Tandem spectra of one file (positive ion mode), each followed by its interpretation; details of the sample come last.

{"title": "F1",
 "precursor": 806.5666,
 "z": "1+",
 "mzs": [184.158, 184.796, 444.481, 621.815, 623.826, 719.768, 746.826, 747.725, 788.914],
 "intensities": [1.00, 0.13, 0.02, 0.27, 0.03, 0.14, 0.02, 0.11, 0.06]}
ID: Ion formula C46H81NO8P+; adduct and structure open. This scan alone may not settle the call. Some main peaks are unassigned, so the spectrum may be mixed. RT = 52.5 min

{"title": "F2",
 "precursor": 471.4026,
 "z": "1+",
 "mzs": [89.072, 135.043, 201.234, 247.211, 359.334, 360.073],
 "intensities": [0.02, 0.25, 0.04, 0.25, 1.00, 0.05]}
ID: Ion formula probably C28H55O5+. This scan alone may not settle the call. RT = 54.1 min

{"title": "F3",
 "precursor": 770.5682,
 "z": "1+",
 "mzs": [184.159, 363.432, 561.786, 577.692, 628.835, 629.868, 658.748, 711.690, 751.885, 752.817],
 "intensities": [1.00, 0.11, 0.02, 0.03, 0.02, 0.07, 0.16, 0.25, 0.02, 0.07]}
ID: Ion formula probably C43H81NO8P+. Some main peaks are unassigned, so the spectrum may be mixed. RT = 52.5 min

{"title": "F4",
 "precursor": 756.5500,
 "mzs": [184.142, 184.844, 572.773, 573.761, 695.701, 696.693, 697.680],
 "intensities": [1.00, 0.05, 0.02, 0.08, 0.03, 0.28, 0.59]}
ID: Ion formula probably C42H79NO8P+. Some main peaks are unassigned, so the spectrum may be mixed. RT = 53.3 min

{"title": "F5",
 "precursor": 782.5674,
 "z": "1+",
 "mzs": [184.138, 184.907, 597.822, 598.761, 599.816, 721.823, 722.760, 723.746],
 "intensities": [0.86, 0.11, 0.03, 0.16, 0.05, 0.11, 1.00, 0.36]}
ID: Ion formula probably C44H81NO8P+. Some main peaks are unassigned, so the spectrum may be mixed. RT = 53.8 min

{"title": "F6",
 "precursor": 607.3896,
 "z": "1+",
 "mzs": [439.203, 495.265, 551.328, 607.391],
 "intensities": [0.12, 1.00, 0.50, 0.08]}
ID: C38H56O4P+; most likely C38H55O4P as [M+H]+. No structure assigned. RT = 52.5 min.
Peak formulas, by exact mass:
  439.203: C26H32O4P+
  495.265: C30H40O4P+
  551.328: C34H48O4P+
  607.391: C38H56O4P+ (precursor)
Structure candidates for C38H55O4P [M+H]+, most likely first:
  CC(C)(C)c1ccc(OP(=O)(Oc2ccc(C(C)(C)C)cc2C(C)(C)C)Oc2ccc(C(C)(C)C)cc2C(C)(C)C)cc1 (in silico) (16%)
  (2-tert-butylphenyl) bis(2,4-ditert-butylphenyl) phosphate, CC(C)(C)c1ccc(OP(=O)(Oc2ccccc2C(C)(C)C)Oc2ccc(C(C)(C)C)cc2C(C)(C)C)c(C(C)(C)C)c1 (4%)
  something else (80%)

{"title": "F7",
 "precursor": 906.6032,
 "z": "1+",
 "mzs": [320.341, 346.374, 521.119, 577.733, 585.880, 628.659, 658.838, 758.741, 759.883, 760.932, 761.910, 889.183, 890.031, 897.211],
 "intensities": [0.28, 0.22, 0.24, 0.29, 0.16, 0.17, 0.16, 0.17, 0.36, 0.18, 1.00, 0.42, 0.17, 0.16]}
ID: Ion formula probably C47H89NO13P+. This ion alone may not settle the call. Some main peaks are unassigned, so the spectrum may be mixed. RT = 54.0 min

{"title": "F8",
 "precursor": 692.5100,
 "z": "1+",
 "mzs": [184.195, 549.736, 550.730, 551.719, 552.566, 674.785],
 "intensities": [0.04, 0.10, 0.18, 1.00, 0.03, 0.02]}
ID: Ion formula probably C40H70NO8+. This scan alone may not settle the call. Some main peaks are unassigned, so the spectrum may be mixed. RT = 53.7 min

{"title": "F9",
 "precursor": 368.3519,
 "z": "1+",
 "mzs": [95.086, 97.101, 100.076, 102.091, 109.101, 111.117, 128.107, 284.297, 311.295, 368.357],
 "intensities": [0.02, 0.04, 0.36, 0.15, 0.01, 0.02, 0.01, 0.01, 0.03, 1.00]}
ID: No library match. Candidate ion formulas, none certain: C23H46NO2+ (score 0.90, explains 100%). If right, neutral C23H45NO2, [M+H]+. If C23H46NO2+: main product ions: 311.295 C20H39O2+, 111.117 C8H15+, 102.091 C5H12NO+, 100.076 C5H10NO+, 97.101 C7H13+, 95.086 C7H11+. RT = 52.1 min

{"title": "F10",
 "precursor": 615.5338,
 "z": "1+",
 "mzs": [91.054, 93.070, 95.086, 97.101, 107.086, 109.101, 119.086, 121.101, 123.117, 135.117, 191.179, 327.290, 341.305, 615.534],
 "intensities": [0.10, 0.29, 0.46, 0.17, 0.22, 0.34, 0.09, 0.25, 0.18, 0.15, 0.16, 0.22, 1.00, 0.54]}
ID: Ion formula probably C40H71O4+. Likely class: Glycerolipids. RT = 52.1 min.
Peak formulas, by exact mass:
  91.054: C7H7+
  93.070: C7H9+
  95.086: C7H11+
  97.101: C7H13+
  107.086: C8H11+
  109.101: C8H13+
  119.086: C9H11+
  121.101: C9H13+
  123.117: C9H15+
  135.117: C10H15+
  191.179: C14H23+
  327.290: C20H39O3+
  341.305: C21H41O3+
  615.534: C40H71O4+ (precursor)

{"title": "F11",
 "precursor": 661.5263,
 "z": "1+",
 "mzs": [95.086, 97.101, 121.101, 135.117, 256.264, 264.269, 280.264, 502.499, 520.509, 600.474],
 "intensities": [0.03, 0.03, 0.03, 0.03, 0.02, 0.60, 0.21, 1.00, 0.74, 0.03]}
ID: Likely the lipid PE-Cer 34:1;O2 (C36H73N2O6P, [M+H]+). RT = 52.4 min.
Peak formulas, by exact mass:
  264.269: C18H34N+
  280.264: C18H34NO+
  502.499: C34H64NO+
  520.509: C34H66NO2+

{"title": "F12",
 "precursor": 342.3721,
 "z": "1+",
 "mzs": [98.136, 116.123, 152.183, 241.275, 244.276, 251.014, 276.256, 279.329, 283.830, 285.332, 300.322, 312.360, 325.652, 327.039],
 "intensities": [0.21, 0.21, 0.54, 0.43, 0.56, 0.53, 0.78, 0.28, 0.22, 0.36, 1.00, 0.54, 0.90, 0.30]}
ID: Ion formula probably C22H48NO+. This scan alone may not settle the call. Some main peaks are unassigned, so the spectrum may be mixed. RT = 54.0 min

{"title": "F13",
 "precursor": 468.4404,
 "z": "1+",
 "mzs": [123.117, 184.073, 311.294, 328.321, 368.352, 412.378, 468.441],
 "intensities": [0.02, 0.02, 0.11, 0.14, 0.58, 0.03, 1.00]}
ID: [M+H]+ of C29H57NO3; probably CCCCCCCCCCCCCCCCCC(=O)OCCN1C(C)(C)CC(O)CC1(C)C or a near isomer. RT = 52.2 min.
Peak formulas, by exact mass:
  311.294: C20H39O2+
  328.321: C20H42NO2+
  368.352: C23H46NO2+
  412.378: C25H50NO3+
  468.441: C29H58NO3+ (precursor)
Structure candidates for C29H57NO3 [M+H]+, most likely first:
  CCCCCCCCCCCCCCCCCC(=O)OCCN1C(C)(C)CC(O)CC1(C)C (74%)
  something else (26%)

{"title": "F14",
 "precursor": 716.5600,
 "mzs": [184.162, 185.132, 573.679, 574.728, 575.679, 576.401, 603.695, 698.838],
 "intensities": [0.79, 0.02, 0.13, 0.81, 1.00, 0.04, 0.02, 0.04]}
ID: Ion formula probably C40H79NO7P+. This scan alone may not settle the call. Some main peaks are unassigned, so the spectrum may be mixed. RT = 52.3 min

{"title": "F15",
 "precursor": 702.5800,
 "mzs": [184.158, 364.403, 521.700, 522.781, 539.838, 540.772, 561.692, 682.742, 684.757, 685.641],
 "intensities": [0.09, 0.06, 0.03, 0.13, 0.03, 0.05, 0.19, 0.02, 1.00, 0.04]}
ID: Ion formula probably C40H78NO8+. The selected precursor is its M+2 isotope peak. RT = 53.4 min

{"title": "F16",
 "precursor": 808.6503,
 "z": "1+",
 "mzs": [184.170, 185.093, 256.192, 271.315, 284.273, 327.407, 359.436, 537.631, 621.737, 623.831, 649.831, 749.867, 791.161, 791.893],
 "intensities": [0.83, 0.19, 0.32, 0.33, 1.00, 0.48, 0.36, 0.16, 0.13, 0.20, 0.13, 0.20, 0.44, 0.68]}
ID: Ion formula C44H90NO11+; adduct and structure open. This scan alone may not settle the call. Some main peaks are unassigned, so the spectrum may be mixed. RT = 52.2 min

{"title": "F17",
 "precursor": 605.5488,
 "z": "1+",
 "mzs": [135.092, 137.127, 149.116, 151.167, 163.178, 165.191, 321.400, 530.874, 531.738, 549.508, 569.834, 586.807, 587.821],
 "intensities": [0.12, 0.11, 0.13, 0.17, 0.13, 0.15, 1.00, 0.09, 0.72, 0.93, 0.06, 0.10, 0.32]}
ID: Ion formula C39H73O4+; adduct and structure open. This scan alone may not settle the call. RT = 53.5 min

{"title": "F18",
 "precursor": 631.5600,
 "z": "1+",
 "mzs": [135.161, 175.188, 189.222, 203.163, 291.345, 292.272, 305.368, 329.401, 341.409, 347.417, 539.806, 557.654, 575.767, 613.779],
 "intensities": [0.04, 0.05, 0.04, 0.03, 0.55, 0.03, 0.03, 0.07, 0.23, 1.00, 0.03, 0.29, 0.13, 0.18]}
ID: Ion formula C41H75O4+; adduct and structure open. This scan alone may not settle the call. RT = 54.2 min

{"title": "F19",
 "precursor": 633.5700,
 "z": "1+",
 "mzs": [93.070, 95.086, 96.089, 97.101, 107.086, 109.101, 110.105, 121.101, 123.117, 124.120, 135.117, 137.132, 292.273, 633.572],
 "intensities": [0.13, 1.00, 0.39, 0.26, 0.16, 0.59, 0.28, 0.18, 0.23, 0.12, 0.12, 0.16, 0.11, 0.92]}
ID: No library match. No formula scored well. By mass alone: 137.132 C10H17+, 135.117 C10H15+, 123.117 C9H15+, 121.101 C9H13+, 109.101 C8H13+, 107.086 C8H11+, 97.101 C7H13+, 95.086 C7H11+, 93.070 C7H9+. RT = 54.4 min

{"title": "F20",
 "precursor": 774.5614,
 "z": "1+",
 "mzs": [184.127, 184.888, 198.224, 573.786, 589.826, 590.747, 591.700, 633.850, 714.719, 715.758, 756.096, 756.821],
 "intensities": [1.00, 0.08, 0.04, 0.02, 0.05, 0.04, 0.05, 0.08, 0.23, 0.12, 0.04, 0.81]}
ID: Ion formula probably C42H81NO9P+. This scan alone may not settle the call. Some main peaks are unassigned, so the spectrum may be mixed. RT = 53.4 min

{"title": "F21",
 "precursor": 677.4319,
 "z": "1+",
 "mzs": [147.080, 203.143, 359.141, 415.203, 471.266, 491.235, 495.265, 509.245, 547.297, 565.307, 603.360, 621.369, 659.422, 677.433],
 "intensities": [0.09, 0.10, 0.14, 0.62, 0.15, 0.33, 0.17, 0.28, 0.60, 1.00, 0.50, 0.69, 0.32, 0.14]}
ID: Ion formula probably C42H62O5P+. RT = 53.1 min.
Peak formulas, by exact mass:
  147.080: C10H11O+
  203.143: C14H19O+
  415.203: C24H32O4P+
  471.266: C28H40O4P+
  491.235: C30H36O4P+
  495.265: C30H40O4P+
  509.245: C30H38O5P+
  547.297: C34H44O4P+
  565.307: C34H46O5P+
  603.360: C38H52O4P+
  621.369: C38H54O5P+
  659.422: C42H60O4P+
  677.433: C42H62O5P+ (precursor)

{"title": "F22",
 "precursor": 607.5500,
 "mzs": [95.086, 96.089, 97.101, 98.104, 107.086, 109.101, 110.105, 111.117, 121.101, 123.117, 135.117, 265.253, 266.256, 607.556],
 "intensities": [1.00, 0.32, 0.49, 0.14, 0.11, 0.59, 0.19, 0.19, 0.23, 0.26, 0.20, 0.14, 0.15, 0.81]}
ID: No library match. No formula scored well. By mass alone: 135.117 C10H15+, 123.117 C9H15+, 121.101 C9H13+, 111.117 C8H15+, 109.101 C8H13+, 107.086 C8H11+, 97.101 C7H13+, 95.086 C7H11+. RT = 53.6 min

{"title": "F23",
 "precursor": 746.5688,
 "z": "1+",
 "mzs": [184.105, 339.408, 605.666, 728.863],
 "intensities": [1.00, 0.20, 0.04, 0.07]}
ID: Ion formula probably C41H81NO8P+. This scan alone may not settle the call. Some main peaks are unassigned, so the spectrum may be mixed. RT = 53.8 min

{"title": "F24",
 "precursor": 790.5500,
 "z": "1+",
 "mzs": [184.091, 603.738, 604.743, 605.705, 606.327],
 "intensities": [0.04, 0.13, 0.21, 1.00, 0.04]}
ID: Ion formula probably C42H79NO10P+. The selected precursor is its M+2 isotope peak. RT = 52.3 min

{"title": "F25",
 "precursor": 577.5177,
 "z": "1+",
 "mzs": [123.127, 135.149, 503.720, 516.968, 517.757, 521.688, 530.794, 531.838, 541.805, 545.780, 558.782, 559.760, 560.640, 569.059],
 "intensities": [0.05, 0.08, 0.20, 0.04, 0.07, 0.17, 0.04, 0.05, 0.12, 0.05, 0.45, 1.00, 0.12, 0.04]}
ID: Ion formula C37H69O4+; adduct and structure open. This scan alone may not settle the call. RT = 52.8 min

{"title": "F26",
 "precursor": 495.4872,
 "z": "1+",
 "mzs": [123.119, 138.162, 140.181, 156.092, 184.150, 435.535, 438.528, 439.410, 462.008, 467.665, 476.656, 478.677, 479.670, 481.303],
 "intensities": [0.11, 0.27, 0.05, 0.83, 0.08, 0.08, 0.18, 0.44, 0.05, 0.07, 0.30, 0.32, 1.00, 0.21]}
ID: Ion formula C31H63N2O2+; adduct and structure open. This scan alone may not settle the call. Some main peaks are unassigned, so the spectrum may be mixed. RT = 52.2 min

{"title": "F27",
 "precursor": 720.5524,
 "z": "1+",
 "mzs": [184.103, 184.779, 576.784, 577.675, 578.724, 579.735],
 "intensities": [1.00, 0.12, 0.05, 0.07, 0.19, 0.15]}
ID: Ion formula probably C39H79NO8P+. This scan alone may not settle the call. RT = 54.3 min

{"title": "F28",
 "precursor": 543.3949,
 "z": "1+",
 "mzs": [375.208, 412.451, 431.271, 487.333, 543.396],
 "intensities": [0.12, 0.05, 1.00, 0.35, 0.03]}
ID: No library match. Candidate ion formulas, none certain: C36H51N2O2+ (score 0.12, explains 90%). Neutral losses: C4H8 to 487.333. RT = 53.7 min

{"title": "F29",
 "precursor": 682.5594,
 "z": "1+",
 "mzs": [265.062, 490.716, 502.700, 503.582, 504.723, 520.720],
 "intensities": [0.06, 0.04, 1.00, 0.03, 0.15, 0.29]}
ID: Ion formula C40H76NO7+; adduct and structure open. This scan alone may not settle the call. Some main peaks are unassigned, so the spectrum may be mixed. RT = 53.3 min

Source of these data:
Source: Homo sapiens
MS platform: LTQ Orbitrap Velos
Study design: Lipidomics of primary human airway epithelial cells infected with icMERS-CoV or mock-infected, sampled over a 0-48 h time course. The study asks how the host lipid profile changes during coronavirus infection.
Treatment: mock infection
Material: primary human airway epithelial cells
Method: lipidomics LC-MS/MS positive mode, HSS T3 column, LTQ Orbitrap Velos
Time: 24 h
Project: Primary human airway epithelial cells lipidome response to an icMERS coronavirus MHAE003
